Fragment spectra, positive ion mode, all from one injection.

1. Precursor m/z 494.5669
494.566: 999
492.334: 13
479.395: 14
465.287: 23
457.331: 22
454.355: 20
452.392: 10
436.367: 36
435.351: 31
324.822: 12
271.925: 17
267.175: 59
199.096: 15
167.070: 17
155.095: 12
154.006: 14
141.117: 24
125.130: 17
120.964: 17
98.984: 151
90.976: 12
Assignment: Best ion formula, uncertain: C34H72N+. This scan alone may not settle the call. Eluted at 9.5 min.

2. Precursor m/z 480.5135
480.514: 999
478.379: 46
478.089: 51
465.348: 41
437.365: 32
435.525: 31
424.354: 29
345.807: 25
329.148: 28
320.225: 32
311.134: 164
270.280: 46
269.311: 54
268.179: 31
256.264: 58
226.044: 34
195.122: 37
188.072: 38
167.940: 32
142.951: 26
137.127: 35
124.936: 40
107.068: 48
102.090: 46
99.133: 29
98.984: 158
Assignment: Best ion formula, uncertain: C32H66NO+. Eluted at 9.5 min.

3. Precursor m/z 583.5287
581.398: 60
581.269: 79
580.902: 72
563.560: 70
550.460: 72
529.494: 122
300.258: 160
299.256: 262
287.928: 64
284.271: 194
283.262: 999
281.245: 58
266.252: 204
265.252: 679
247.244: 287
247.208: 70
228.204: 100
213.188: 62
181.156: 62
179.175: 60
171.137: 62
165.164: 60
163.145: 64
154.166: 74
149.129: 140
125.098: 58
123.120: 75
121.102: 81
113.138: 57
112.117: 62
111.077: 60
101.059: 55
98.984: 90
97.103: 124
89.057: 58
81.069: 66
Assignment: C36H71O5+; most likely C36H70O5 as [M+H]+. No structure assigned. This scan alone may not settle the call. (p = 0.73). Eluted at 9.5 min.
Fragment ions: 529.494 C36H65O2+ (loss of 3 H2O); 299.256 C18H35O3+; 283.262 C18H35O2+; 265.252 C18H33O+; 171.137 C10H19O2+; 165.164 C12H21+; 121.102 C9H13+; 101.059 C5H9O2+; 81.069 C6H9+
Structure candidates for C36H70O5 [M+H]+, most likely first: 12-(7-hydroxyoctadecanoyloxy)octadecanoic acid, CCCCCCCCCCCC(O)CCCCCC(=O)OC(CCCCCC)CCCCCCCCCCC(=O)O: 0.34; 12-(12-hydroxyoctadecanoyloxy)octadecanoic acid, CCCCCCC(O)CCCCCCCCCCC(=O)OC(CCCCCC)CCCCCCCCCCC(=O)O: 0.22; 4-(12-hydroxyoctadecanoyloxy)octadecanoic acid, CCCCCCCCCCCCCCC(CCC(=O)O)OC(=O)CCCCCCCCCCC(O)CCCCCC: 0.03; something else: 0.41

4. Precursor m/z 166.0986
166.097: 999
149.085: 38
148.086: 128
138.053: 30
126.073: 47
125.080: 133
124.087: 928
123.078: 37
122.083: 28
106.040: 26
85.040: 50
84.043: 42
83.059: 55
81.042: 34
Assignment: C8H12N3O+; most likely C8H11N3O as [M+H]+. No structure assigned. (p = 0.82). Eluted at 9.5 min.
Fragment ions: 166.097 C8H12N3O+ precursor; 148.086 C8H10N3+ (loss of H2O); 124.087 C6H10N3+ (loss of C2H2O); 85.040 C3H5N2O+ (loss of C5H7N)
Structure candidates for C8H11N3O [M+H]+, most likely first: N-(2,4-diaminophenyl)acetamide, CC(=O)Nc1ccc(N)cc1N: 0.06; CC(=O)Nc1ccc(C)c(N)n1 (in silico): 0.05; CC(=O)Nc1nc(N)ccc1C (in silico): 0.04; CC(=O)Nc1cc(C)cc(N)n1 (in silico): 0.04; something else: 0.81

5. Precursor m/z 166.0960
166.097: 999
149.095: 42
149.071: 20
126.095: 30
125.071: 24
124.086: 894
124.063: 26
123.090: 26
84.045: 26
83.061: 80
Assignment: Mass differences fit C2H2O to 124.086. Low-mass fragments fit 83.061 C4H7N2+. Eluted at 9.6 min.

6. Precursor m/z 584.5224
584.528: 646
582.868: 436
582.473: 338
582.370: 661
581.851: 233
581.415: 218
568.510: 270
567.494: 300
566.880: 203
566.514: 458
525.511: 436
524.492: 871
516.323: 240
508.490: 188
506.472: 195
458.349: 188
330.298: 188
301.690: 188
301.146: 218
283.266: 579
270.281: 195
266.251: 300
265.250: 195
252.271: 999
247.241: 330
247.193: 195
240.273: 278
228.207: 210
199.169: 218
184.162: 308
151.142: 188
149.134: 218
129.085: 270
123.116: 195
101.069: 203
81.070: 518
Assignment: Mass differences fit NH3 to 567.494. Low-mass fragments fit 123.116 C9H15+, 81.070 C6H9+. Eluted at 9.6 min.

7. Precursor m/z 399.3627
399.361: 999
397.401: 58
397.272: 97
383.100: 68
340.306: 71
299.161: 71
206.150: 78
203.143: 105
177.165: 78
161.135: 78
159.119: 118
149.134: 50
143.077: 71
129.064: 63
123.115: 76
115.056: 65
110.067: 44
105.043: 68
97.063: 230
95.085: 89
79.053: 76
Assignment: Ion formula C28H47O+; adduct and structure open. This scan alone may not settle the call. Eluted at 9.6 min.

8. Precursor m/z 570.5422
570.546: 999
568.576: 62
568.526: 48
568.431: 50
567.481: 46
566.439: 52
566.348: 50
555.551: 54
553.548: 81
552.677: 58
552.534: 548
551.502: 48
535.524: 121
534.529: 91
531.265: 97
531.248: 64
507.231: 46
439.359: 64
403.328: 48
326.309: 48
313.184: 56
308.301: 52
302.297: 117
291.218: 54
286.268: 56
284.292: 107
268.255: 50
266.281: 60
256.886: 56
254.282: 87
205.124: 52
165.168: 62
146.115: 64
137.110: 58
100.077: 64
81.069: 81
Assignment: Ion formula C35H72NO4+; adduct and structure open. This scan alone may not settle the call. Eluted at 9.7 min.

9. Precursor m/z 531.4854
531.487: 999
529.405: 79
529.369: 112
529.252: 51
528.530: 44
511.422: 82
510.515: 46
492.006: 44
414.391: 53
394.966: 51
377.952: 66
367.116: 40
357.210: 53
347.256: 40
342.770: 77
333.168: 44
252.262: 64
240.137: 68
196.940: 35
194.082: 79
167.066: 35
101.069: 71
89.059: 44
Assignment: Best ion formula, uncertain: C32H64N2NaO2+. Another ion of the same compound would help confirm this. Eluted at 9.7 min.

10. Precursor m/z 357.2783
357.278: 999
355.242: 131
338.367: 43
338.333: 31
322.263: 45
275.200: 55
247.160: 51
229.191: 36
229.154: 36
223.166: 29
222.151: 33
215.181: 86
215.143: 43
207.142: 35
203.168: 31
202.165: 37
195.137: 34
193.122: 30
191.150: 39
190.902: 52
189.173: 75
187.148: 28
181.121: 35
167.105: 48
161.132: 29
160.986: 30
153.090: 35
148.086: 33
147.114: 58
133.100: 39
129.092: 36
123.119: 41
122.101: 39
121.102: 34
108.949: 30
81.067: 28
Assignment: Ion formula C24H37O2+; adduct and structure open. This scan alone may not settle the call. Eluted at 9.7 min.

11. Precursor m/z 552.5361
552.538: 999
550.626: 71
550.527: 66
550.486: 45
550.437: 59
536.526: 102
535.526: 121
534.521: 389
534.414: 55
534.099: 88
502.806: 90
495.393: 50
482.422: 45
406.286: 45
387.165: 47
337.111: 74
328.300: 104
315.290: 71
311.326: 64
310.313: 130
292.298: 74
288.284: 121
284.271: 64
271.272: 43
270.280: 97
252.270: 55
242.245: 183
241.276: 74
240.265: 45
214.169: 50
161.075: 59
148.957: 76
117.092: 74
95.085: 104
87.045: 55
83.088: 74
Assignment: Probably Cer 35:1;O2, C35H69NO3, as [M+H]+. Eluted at 9.8 min.

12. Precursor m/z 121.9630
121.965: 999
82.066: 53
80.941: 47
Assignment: Reads as inorganic or metal-containing ion. This scan alone may not settle the call. (p = 0.71). Eluted at 9.9 min.

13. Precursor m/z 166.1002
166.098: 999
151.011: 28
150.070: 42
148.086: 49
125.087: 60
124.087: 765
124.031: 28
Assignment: C8H12N3O+; most likely C8H11N3O as [M+H]+. No structure assigned. (p = 0.83). Eluted at 9.9 min.
Fragment ions: 166.098 C8H12N3O+ precursor; 148.086 C8H10N3+ (loss of H2O); 124.087 C6H10N3+ (loss of C2H2O)
Structure candidates for C8H11N3O [M+H]+, most likely first: CC(=O)Nc1ccc(C)c(N)n1 (in silico): 0.08; N-(2,4-diaminophenyl)acetamide, CC(=O)Nc1ccc(N)cc1N: 0.08; CC(=O)Nc1nc(N)ccc1C (in silico): 0.04; CC(=O)Nc1cc(C)cc(N)n1 (in silico): 0.04; something else: 0.76

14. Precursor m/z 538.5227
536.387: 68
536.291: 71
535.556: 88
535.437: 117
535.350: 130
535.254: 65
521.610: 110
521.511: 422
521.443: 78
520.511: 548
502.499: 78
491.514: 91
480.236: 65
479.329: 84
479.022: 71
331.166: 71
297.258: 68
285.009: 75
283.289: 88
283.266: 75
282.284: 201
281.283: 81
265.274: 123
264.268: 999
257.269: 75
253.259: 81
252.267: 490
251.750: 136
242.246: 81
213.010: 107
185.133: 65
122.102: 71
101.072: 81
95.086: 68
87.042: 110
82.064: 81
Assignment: A weak lead: Cer 34:1;O2, C34H67NO3, [M+H]+. This scan alone may not settle the call. (p = 0.64). Eluted at 9.9 min.
Fragment ions: 520.511 C34H66NO2+ (loss of H2O); 502.499 C34H64NO+ (loss of 2 H2O); 281.283 C19H37O+; 264.268 C18H34N+; 252.267 C17H34N+; 242.246 C15H32NO+; 95.086 C7H11+; 82.064 C5H8N+

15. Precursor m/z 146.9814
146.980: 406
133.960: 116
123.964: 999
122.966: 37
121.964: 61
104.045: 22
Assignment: Reads as inorganic or metal-containing ion. (p = 0.80). Eluted at 9.9 min.

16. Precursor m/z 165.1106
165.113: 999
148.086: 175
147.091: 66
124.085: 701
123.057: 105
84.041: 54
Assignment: Unassigned. Eluted at 10.0 min.

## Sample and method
Organism or sample type: Homo sapiens
Mass spectrometer: maXis impact HD
Method: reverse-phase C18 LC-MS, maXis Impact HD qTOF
Material: stool (fecal swab)
Extract: 90% ethanol-water
Study: American Gut Phase 1 - Metabolomics
MassIVE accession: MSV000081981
